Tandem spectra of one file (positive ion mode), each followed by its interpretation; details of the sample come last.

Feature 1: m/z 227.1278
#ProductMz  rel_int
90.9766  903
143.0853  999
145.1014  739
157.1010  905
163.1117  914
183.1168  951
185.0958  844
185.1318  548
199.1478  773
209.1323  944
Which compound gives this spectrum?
Tentative composition C12H19O4+. Retention 236 s.

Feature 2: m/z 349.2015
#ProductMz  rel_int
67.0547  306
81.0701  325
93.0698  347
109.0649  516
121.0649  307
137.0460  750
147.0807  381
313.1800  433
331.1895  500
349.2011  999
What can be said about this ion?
C20H29O5+; most likely C20H28O5 as [M+H]+. No structure assigned. Confidence 0.78. Retention 207 s.
Peak formulas, by exact mass: m/z 67.0547 C5H7+; m/z 81.0701 C6H9+; m/z 93.0698 C7H9+; m/z 109.0649 C7H9O+; m/z 121.0649 C8H9O+; m/z 147.0807 C10H11O+; m/z 313.1800 C20H25O3+; m/z 331.1895 C20H27O4+; m/z 349.2011 C20H29O5+ precursor

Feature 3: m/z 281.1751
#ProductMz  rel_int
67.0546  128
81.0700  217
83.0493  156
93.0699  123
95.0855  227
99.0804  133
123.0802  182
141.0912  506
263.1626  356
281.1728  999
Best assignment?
The ion at 141.0912 would be the monomer if this is a proton-bound dimer. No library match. Formula: undetermined. Small ions: 141.0912 C8H13O2+, 123.0802 C8H11O+, 99.0804 C6H11O+, 95.0855 C7H11+, 93.0699 C7H9+, 83.0493 C5H7O+, 81.0700 C6H9+, 67.0546 C5H7+. Retention 290 s.

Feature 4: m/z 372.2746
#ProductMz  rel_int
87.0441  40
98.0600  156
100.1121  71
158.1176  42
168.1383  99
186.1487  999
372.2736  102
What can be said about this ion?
Tentative composition C20H38NO5+. This scan alone may not settle the call. Confidence 0.86. Retention 245 s.
Peak formulas, by exact mass: m/z 87.0441 C4H7O2+; m/z 98.0600 C5H8NO+; m/z 100.1121 C6H14N+; m/z 158.1176 C8H16NO2+; m/z 168.1383 C10H18NO+; m/z 186.1487 C10H20NO2+; m/z 372.2736 C20H38NO5+ precursor

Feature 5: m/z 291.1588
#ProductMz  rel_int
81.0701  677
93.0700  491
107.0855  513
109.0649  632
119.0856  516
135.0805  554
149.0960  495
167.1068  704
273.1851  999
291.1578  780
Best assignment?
The ion is C17H23O4+. This ion alone may not settle the call. Confidence 0.97. Retention 247 s.
Peak formulas, by exact mass: m/z 81.0701 C6H9+; m/z 93.0700 C7H9+; m/z 107.0855 C8H11+; m/z 109.0649 C7H9O+; m/z 119.0856 C9H11+; m/z 135.0805 C9H11O+; m/z 149.0960 C10H13O+; m/z 167.1068 C10H15O2+; m/z 291.1578 C17H23O4+ precursor

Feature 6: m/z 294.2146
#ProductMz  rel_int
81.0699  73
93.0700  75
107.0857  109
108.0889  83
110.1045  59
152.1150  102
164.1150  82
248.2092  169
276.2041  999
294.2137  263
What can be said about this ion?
The ion is C18H29O3+. The selected precursor is its M+1 isotope peak. Retention 281 s.

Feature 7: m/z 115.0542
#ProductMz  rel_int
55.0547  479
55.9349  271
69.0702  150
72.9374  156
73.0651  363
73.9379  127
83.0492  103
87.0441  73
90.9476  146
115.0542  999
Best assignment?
Likely inorganic or metal-containing ion. This scan alone may not settle the call. Confidence 0.78. Retention 228 s.

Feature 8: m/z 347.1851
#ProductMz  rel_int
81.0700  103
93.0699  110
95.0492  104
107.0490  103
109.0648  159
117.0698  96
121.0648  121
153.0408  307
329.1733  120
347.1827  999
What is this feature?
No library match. Formula: undetermined. Mass differences fit H2O to 329.1733. Small ions: 121.0648 C8H9O+, 117.0698 C9H9+, 109.0648 C7H9O+, 107.0490 C7H7O+, 95.0492 C6H7O+, 93.0699 C7H9+, 81.0700 C6H9+. Retention 238 s.

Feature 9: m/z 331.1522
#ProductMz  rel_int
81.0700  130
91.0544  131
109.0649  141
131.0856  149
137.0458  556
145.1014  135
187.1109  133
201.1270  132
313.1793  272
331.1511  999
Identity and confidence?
Tentative composition C17H24NaO5+. This ion alone may not settle the call. Confidence 0.79. Retention 215 s.
Peak formulas, by exact mass: m/z 81.0700 C6H9+; m/z 91.0544 C7H7+; m/z 109.0649 C7H9O+; m/z 187.1109 C13H15O+; m/z 201.1270 C14H17O+; m/z 331.1511 C17H24NaO5+ precursor

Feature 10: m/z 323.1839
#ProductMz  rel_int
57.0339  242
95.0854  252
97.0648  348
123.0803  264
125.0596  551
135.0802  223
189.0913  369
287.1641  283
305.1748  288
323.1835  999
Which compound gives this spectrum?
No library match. Formula: undetermined. Small ions: 135.0802 C9H11O+, 125.0596 C7H9O2+, 123.0803 C8H11O+, 97.0648 C6H9O+, 95.0854 C7H11+, 57.0339 C3H5O+. Retention 280 s.

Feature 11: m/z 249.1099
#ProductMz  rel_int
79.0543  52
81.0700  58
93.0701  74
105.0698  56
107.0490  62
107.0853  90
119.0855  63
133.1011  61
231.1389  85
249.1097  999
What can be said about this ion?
C12H18NaO4+; most likely C12H18O4 as [M+Na]+. No structure assigned. This ion alone may not settle the call. Confidence 0.72. Retention 235 s.
Peak formulas, by exact mass: m/z 79.0543 C6H7+; m/z 81.0700 C6H9+; m/z 93.0701 C7H9+; m/z 105.0698 C8H9+; m/z 107.0490 C7H7O+; m/z 107.0853 C8H11+; m/z 119.0855 C9H11+; m/z 249.1097 C12H18NaO4+ precursor

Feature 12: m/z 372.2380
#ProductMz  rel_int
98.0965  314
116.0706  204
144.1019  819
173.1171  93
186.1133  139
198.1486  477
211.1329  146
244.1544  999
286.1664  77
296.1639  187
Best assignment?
Tentative composition C19H34NO6+. Confidence 0.56. Retention 218 s.
Possible structures for C19H33NO6 [M+H]+ (probability): CCCCC(CCCC(C(=O)O)C(=O)O)COC(=O)C1CCN(C)CC1 0.13; something else 0.87
Peak formulas, by exact mass: m/z 98.0965 C6H12N+; m/z 116.0706 C5H10NO2+; m/z 144.1019 C7H14NO2+; m/z 173.1171 C9H17O3+; m/z 186.1133 C9H16NO3+; m/z 198.1486 C11H20NO2+; m/z 211.1329 C12H19O3+; m/z 244.1544 C12H22NO4+

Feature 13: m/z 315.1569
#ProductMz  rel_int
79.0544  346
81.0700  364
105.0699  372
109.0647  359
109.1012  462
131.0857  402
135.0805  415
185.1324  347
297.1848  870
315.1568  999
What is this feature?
Tentative composition C17H24NaO4+. This scan alone may not settle the call. Confidence 0.88. Retention 281 s.
Possible structures for C17H24O4 [M+Na]+ (probability): isotrichodermin, CC(=O)OC1CC2(C)C3(C)CCC(C)=CC3OC1C21CO1 0.14; CC(=O)OC1CC2C(C)CCC3C(C)C(=O)OC23C=C1C 0.04; something else 0.82
Peak formulas, by exact mass: m/z 79.0544 C6H7+; m/z 81.0700 C6H9+; m/z 105.0699 C8H9+; m/z 109.0647 C7H9O+; m/z 109.1012 C8H13+; m/z 135.0805 C9H11O+; m/z 185.1324 C14H17+; m/z 315.1568 C17H24NaO4+ precursor

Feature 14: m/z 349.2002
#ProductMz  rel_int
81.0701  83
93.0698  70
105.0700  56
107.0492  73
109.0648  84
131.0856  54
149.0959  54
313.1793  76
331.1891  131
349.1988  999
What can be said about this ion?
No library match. Formula: undetermined. Mass differences fit H2O to 331.1891, 2 H2O to 313.1793. Small ions: 149.0959 C10H13O+, 109.0648 C7H9O+, 107.0492 C7H7O+, 105.0700 C8H9+, 93.0698 C7H9+, 81.0701 C6H9+. Retention 254 s.

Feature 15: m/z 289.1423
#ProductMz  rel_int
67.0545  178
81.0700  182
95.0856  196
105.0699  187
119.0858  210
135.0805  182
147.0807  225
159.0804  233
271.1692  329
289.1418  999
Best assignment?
C15H22NaO4+; most likely C15H22O4 as [M+Na]+. No structure assigned. This scan alone may not settle the call. Confidence 0.78. Retention 253 s.
Peak formulas, by exact mass: m/z 67.0545 C5H7+; m/z 81.0700 C6H9+; m/z 95.0856 C7H11+; m/z 105.0699 C8H9+; m/z 119.0858 C9H11+; m/z 135.0805 C9H11O+; m/z 147.0807 C10H11O+; m/z 159.0804 C11H11O+; m/z 289.1418 C15H22NaO4+ precursor

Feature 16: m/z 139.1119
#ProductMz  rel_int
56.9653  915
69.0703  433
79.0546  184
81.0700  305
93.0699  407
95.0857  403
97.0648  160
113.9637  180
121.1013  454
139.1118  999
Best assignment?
The ion is C9H15O+. Confidence 1.00. Retention 201 s.
Possible structures (probability): Trans,cis-2,6-Nonadienal, CCC=CCCC=CC=O as [M+H]+ 0.10; 4-Hydroxynonenal, CCCCCC(O)C=CC=O as [M+H-H2O]+ 0.05; 2-prop-2-enylcyclohexan-1-one, C=CCC1CCCCC1=O as [M+H]+ 0.03; something else 0.82
Peak formulas, by exact mass: m/z 69.0703 C5H9+; m/z 79.0546 C6H7+; m/z 81.0700 C6H9+; m/z 93.0699 C7H9+; m/z 95.0857 C7H11+; m/z 97.0648 C6H9O+; m/z 139.1118 C9H15O+ precursor

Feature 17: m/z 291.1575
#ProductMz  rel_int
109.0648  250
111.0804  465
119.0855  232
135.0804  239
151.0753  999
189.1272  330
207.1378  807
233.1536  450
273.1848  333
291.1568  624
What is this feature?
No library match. Formula: undetermined. Small ions: 151.0753 C9H11O2+, 135.0804 C9H11O+, 119.0855 C9H11+, 111.0804 C7H11O+, 109.0648 C7H9O+. Retention 287 s.

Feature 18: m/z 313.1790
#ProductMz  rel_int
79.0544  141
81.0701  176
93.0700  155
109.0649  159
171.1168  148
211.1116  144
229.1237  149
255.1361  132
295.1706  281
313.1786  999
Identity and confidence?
Tentative composition C20H25O3+. Confidence 0.84. Retention 259 s.
Peak formulas, by exact mass: m/z 79.0544 C6H7+; m/z 81.0701 C6H9+; m/z 93.0700 C7H9+; m/z 109.0649 C7H9O+; m/z 171.1168 C13H15+; m/z 211.1116 C15H15O+; m/z 313.1786 C20H25O3+ precursor

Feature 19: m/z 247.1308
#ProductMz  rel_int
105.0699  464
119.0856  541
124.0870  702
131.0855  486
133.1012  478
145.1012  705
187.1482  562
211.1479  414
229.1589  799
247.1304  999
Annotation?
The ion is C13H20NaO3+. This ion alone may not settle the call. Confidence 0.98. Retention 285 s.
Peak formulas, by exact mass: m/z 105.0699 C8H9+; m/z 119.0856 C9H11+; m/z 247.1304 C13H20NaO3+ precursor

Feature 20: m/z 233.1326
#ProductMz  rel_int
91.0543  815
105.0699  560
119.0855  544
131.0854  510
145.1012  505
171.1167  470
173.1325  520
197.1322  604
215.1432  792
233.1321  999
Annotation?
Tentative composition C18H17+. Confidence 0.70. Retention 267 s.
Peak formulas, by exact mass: m/z 91.0543 C7H7+; m/z 105.0699 C8H9+; m/z 119.0855 C9H11+; m/z 233.1321 C18H17+ precursor

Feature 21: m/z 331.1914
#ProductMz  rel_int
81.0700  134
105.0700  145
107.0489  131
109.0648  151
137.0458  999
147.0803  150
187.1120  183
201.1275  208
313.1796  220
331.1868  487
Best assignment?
The ion is C20H27O4+. Confidence 0.94. Retention 243 s.
Peak formulas, by exact mass: m/z 81.0700 C6H9+; m/z 105.0700 C8H9+; m/z 107.0489 C7H7O+; m/z 109.0648 C7H9O+; m/z 147.0803 C10H11O+; m/z 187.1120 C13H15O+; m/z 201.1275 C14H17O+; m/z 313.1796 C20H25O3+; m/z 331.1868 C20H27O4+ precursor

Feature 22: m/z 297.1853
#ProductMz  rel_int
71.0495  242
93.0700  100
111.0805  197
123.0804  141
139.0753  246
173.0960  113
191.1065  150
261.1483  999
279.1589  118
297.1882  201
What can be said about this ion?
Tentative composition C20H25O2+. Possibly formed in the source. Confidence 0.75. Retention 256 s.
Peak formulas, by exact mass: m/z 71.0495 C4H7O+; m/z 93.0700 C7H9+; m/z 111.0805 C7H11O+; m/z 123.0804 C8H11O+; m/z 139.0753 C8H11O2+; m/z 173.0960 C12H13O+; m/z 191.1065 C12H15O2+; m/z 297.1882 C20H25O2+ precursor

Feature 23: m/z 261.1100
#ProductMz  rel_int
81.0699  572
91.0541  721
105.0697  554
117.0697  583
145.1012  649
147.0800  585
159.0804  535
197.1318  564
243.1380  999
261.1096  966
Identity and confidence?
The ion is C13H18NaO4+. This ion alone may not settle the call. Confidence 0.92. Retention 230 s.
Peak formulas, by exact mass: m/z 81.0699 C6H9+; m/z 91.0541 C7H7+; m/z 105.0697 C8H9+; m/z 117.0697 C9H9+; m/z 147.0800 C10H11O+; m/z 159.0804 C11H11O+; m/z 261.1096 C13H18NaO4+ precursor

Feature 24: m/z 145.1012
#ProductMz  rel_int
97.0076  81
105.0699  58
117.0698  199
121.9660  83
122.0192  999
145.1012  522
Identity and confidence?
The ion is C11H13+. Some main peaks are unassigned, so the spectrum may be mixed. Retention 220 s.

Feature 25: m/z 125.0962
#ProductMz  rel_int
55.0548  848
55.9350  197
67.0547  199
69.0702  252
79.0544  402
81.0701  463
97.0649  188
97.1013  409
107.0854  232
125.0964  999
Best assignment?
C8H13O+; most likely C8H12O as [M+H]+. No structure assigned. Confidence 0.77. Retention 197 s.
Peak formulas, by exact mass: m/z 55.0548 C4H7+; m/z 67.0547 C5H7+; m/z 69.0702 C5H9+; m/z 79.0544 C6H7+; m/z 81.0701 C6H9+; m/z 97.0649 C6H9O+; m/z 97.1013 C7H13+; m/z 107.0854 C8H11+; m/z 125.0964 C8H13O+ precursor

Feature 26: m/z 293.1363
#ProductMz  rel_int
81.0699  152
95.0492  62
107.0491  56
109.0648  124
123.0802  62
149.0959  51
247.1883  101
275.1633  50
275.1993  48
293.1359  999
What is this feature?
Tentative composition C14H22NaO5+. This scan alone may not settle the call. Confidence 0.68. Retention 244 s.
Peak formulas, by exact mass: m/z 81.0699 C6H9+; m/z 95.0492 C6H7O+; m/z 107.0491 C7H7O+; m/z 109.0648 C7H9O+; m/z 123.0802 C8H11O+; m/z 149.0959 C10H13O+; m/z 293.1359 C14H22NaO5+ precursor

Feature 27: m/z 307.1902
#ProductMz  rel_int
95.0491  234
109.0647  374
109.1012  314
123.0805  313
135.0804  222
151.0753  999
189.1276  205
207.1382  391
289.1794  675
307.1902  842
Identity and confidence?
Tentatively 5'-Carboxy-gamma-chromanol, Cc1c(O)cc2c(c1C)OC(C)(CCCC(C)C(=O)O)CC2 (C18H26O4, [M+H]+). Confidence 0.57. Retention 250 s.
Possible structures for C18H26O4 [M+H]+ (probability): 5'-Carboxy-gamma-chromanol, Cc1c(O)cc2c(c1C)OC(C)(CCCC(C)C(=O)O)CC2 0.57; something else 0.43
Peak formulas, by exact mass: m/z 95.0491 C6H7O+; m/z 109.0647 C7H9O+; m/z 109.1012 C8H13+; m/z 123.0805 C8H11O+; m/z 135.0804 C9H11O+; m/z 151.0753 C9H11O2+; m/z 189.1276 C13H17O+; m/z 207.1382 C13H19O2+; m/z 289.1794 C18H25O3+; m/z 307.1902 C18H27O4+ precursor

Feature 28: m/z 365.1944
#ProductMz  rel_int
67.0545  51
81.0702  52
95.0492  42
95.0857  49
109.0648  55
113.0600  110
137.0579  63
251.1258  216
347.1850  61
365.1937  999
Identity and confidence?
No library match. Formula: undetermined. Small ions: 113.0600 C6H9O2+, 109.0648 C7H9O+, 95.0857 C7H11+, 95.0492 C6H7O+, 81.0702 C6H9+, 67.0545 C5H7+. Retention 255 s.

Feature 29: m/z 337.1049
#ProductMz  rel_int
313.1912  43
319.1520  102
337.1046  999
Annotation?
The ion is C18H18NaO5+. This ion alone may not settle the call. Retention 214 s.

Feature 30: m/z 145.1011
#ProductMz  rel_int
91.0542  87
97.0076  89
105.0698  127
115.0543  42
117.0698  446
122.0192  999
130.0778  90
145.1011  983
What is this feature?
The ion is C11H13+. Retention 281 s.

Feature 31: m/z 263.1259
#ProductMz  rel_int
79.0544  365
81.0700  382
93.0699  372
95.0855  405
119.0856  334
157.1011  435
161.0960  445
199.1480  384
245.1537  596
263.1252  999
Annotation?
Tentative composition C13H20NaO4+. This ion alone may not settle the call. Confidence 0.51. Retention 262 s.
Peak formulas, by exact mass: m/z 79.0544 C6H7+; m/z 81.0700 C6H9+; m/z 93.0699 C7H9+; m/z 95.0855 C7H11+; m/z 119.0856 C9H11+; m/z 157.1011 C12H13+; m/z 161.0960 C11H13O+; m/z 263.1252 C13H20NaO4+ precursor

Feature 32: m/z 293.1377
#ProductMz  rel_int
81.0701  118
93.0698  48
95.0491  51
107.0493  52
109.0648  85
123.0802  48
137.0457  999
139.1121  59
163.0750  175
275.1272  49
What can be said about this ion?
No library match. Formula: undetermined. Small ions: 139.1121 C9H15O+, 137.0457 C5H5N4O+, 109.0648 C7H9O+, 107.0493 C7H7O+, 95.0491 C6H7O+, 81.0701 C6H9+. Retention 197 s.

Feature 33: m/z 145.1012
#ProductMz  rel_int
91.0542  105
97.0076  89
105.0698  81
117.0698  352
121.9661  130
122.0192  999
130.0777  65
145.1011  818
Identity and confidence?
The ion is C11H13+. Retention 256 s.

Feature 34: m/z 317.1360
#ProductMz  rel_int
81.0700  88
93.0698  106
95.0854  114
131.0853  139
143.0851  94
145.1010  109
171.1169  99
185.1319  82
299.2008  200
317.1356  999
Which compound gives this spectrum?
C16H22NaO5+; most likely C16H22O5 as [M+Na]+. No structure assigned. Confidence 0.88. Retention 264 s.
Peak formulas, by exact mass: m/z 81.0700 C6H9+; m/z 93.0698 C7H9+; m/z 95.0854 C7H11+; m/z 143.0851 C11H11+; m/z 171.1169 C13H15+; m/z 185.1319 C14H17+; m/z 317.1356 C16H22NaO5+ precursor

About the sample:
Source given for the study: environmental samples
Mass spectrometer: Q Exactive
Study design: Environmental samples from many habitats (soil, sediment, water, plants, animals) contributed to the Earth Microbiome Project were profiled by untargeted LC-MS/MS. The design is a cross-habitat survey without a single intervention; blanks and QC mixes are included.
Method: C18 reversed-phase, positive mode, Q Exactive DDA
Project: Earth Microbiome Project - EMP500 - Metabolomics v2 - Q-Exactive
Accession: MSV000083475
